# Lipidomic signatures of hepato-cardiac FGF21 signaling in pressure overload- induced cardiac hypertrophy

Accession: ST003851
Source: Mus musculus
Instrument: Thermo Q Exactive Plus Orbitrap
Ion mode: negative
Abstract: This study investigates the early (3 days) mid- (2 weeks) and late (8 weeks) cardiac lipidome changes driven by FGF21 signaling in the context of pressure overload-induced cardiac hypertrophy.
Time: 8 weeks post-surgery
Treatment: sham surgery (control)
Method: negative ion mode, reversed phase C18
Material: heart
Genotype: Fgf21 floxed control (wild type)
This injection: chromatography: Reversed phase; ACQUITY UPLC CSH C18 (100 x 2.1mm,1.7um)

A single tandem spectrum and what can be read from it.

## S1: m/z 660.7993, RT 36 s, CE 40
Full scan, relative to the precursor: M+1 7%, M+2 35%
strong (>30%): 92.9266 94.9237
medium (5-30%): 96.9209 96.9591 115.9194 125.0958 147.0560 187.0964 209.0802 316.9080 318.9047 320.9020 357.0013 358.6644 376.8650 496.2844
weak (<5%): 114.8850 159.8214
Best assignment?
Reads as inorganic or metal-containing ion.
